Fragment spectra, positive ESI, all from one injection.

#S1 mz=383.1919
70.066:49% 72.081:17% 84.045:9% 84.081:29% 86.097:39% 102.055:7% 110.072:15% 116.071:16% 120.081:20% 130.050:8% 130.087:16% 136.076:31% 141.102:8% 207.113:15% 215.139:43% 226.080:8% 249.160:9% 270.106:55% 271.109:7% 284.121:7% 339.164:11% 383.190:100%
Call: C15H28N4NaO6+; most likely C15H28N4O6 as [M+Na]+. No structure assigned. tR 61 s.
Assigned peaks: 70.066 C4H8N+; 72.081 C4H10N+; 84.045 C4H6NO+; 84.081 C5H10N+; 86.097 C5H12N+; 102.055 C4H8NO2+; 110.072 C5H8N3+; 116.071 C5H10NO2+; 130.050 C5H8NO3+; 130.087 C6H12NO2+; 136.076 C8H10NO+; 141.102 C7H13N2O+; 207.113 C11H15N2O2+; 215.139 C10H19N2O3+; 226.080 C7H13N3NaO4+; 249.160 C14H21N2O2+; 270.106 C9H17N3NaO5+; 284.121 C10H19N3NaO5+ (C5H9NO lost); 339.164 C13H24N4NaO5+ (C2H4O lost); 383.190 precursor

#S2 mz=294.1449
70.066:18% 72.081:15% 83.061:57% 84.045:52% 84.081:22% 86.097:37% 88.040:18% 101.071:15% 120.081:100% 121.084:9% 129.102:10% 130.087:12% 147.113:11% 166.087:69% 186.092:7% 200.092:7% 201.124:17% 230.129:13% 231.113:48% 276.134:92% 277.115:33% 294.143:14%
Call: Tentatively Gln-Phe, NC(=O)CCC(N)C(=O)NC(Cc1ccccc1)C(=O)O or a related isomer (C14H19N3O4, [M+H]+). Likely class: Carboxylic acids and derivatives. tR 61 s.
Candidates for C14H19N3O4 [M+H]+, with the chance of each: Gln-Phe, NC(=O)CCC(N)C(=O)NC(Cc1ccccc1)C(=O)O: 0.66; something else: 0.34
Assigned peaks: 70.066 C4H8N+; 72.081 C4H10N+; 83.061 C4H7N2+; 84.045 C4H6NO+; 84.081 C5H10N+; 86.097 C5H12N+; 88.040 C3H6NO2+; 101.071 C4H9N2O+; 129.102 C6H13N2O+; 130.087 C6H12NO2+; 147.113 C6H15N2O2+; 166.087 C9H12NO2+; 186.092 C12H12NO+; 200.092 C9H14NO4+ (C5H6N2 lost); 201.124 C9H17N2O3+ (C5H3NO lost); 230.129 C13H16N3O+ (CH2O2 + H2O lost); 231.113 C13H15N2O2+ (CH5NO2 lost); 276.134 C14H18N3O3+ (H2O lost); 294.143 precursor

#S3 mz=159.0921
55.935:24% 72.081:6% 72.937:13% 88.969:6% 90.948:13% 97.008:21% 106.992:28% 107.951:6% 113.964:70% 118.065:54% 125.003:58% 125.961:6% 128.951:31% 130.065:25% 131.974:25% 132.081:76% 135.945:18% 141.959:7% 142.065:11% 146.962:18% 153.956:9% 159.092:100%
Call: The ion is C10H11N2+. A better scan would help confirm this. Much of the strong signal is not assigned to this ion. tR 61 s.

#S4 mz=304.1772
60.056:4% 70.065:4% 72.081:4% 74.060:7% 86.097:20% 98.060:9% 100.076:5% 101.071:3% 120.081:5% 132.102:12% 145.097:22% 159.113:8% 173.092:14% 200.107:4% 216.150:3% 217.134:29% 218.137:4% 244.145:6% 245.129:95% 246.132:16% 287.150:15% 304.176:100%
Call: Ion formula probably C15H22N5O2+. tR 61 s.
Candidates for C15H21N5O2 [M+H]+, with the chance of each: N=C(N)NCCCC1NC(=O)C(Cc2ccccc2)NC1=O: 0.17; something else: 0.83
Assigned peaks: 70.065 C4H8N+; 74.060 C3H8NO+; 86.097 C5H12N+; 98.060 C5H8NO+; 100.076 C5H10NO+; 132.102 C6H14NO2+; 145.097 C6H13N2O2+; 159.113 C7H15N2O2+; 200.107 C13H14NO+; 217.134 C13H17N2O+ (C2H5N3O lost); 244.145 C14H18N3O+ (CH4N2O lost); 245.129 C14H17N2O2+ (CH5N3 lost); 287.150 C15H19N4O2+ (NH3 lost); 304.176 precursor

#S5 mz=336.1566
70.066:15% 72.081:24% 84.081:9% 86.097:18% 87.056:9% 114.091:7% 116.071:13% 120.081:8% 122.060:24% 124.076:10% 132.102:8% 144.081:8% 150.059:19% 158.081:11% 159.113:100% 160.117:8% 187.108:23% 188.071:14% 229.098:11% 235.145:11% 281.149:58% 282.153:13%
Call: C16H22N3O5+; most likely C16H21N3O5 as [M+H]+. No structure assigned. Likely class: Carboxylic acids and derivatives. A better scan would help confirm this. tR 60 s.
Candidates for C16H21N3O5 [M+H]+, with the chance of each: Gly-Tyr-Pro, NCC(=O)NC(Cc1ccc(O)cc1)C(=O)N1CCCC1C(=O)O: 0.39; something else: 0.61
Assigned peaks: 70.066 C4H8N+; 72.081 C4H10N+; 84.081 C5H10N+; 86.097 C5H12N+; 87.056 C3H7N2O+; 114.091 C6H12NO+; 116.071 C5H10NO2+; 122.060 C7H8NO+; 124.076 C7H10NO+; 132.102 C6H14NO2+; 144.081 C10H10N+; 158.081 C7H12NO3+; 159.113 C7H15N2O2+; 187.108 C8H15N2O3+; 188.071 C11H10NO2+; 229.098 C13H13N2O2+; 235.145 C13H19N2O2+; 281.149 C14H21N2O4+ (C2HNO lost)

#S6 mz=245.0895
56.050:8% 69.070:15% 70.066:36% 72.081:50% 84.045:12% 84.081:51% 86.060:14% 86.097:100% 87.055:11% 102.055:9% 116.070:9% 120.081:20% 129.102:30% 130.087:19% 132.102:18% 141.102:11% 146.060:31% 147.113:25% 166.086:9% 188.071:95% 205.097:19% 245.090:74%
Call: [M+Na]+ of C11H14N2O3; probably Glycyl-phenylalanine, NCC(=O)NC(Cc1ccccc1)C(=O)O or a near isomer. Likely class: Carboxylic acids and derivatives. This ion alone may not settle the call. tR 59 s.
Assigned peaks: 56.050 C3H6N+; 69.070 C5H9+; 70.066 C4H8N+; 72.081 C4H10N+; 84.045 C4H6NO+; 84.081 C5H10N+; 86.060 C4H8NO+; 86.097 C5H12N+; 87.055 C3H7N2O+; 102.055 C4H8NO2+; 116.070 C5H10NO2+; 130.087 C6H12NO2+; 141.102 C7H13N2O+; 146.060 C9H8NO+ (C2H6NNaO2 lost); 166.086 C9H12NO2+ (C2H2NNaO lost); 188.071 C11H10NO2+ (H4NNaO lost); 205.097 C11H13N2O2+ (HNaO lost); 245.090 precursor

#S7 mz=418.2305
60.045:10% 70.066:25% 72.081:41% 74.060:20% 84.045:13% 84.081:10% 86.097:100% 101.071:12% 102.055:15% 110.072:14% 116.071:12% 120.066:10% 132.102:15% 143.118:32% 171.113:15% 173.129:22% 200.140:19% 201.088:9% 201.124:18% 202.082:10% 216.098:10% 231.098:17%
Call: Ion formula probably C17H32N5O7+. A better scan would help confirm this. tR 59 s.
Assigned peaks: 60.045 C2H6NO+; 70.066 C4H8N+; 72.081 C4H10N+; 74.060 C3H8NO+; 84.045 C4H6NO+; 84.081 C5H10N+; 86.097 C5H12N+; 101.071 C4H9N2O+; 102.055 C4H8NO2+; 110.072 C5H8N3+; 116.071 C5H10NO2+; 132.102 C6H14NO2+; 143.118 C7H15N2O+; 171.113 C8H15N2O2+; 173.129 C8H17N2O2+; 200.140 C9H18N3O2+; 201.088 C8H13N2O4+; 201.124 C9H17N2O3+; 202.082 C7H12N3O4+; 216.098 C8H14N3O4+; 231.098 C9H15N2O5+

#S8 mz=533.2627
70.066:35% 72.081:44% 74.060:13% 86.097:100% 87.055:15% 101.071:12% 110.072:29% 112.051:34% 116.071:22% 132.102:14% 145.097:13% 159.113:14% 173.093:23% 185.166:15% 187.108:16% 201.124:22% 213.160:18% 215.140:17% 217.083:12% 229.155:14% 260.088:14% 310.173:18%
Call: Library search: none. Formula: undetermined. By mass alone: 145.097 C6H13N2O2+, 116.071 C5H10NO2+, 101.071 C4H9N2O+, 87.055 C3H7N2O+, 86.097 C5H12N+, 74.060 C3H8NO+, 72.081 C4H10N+, 70.066 C4H8N+. tR 60 s.

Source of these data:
Species: Mus musculus
Mass spectrometer: Q Exactive
Preparation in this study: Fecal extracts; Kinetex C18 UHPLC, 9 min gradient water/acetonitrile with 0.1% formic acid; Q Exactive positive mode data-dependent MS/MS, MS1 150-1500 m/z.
Strain: C57BL/6N
Method: C18 UHPLC, Q Exactive, positive mode
Material: feces
Dataset: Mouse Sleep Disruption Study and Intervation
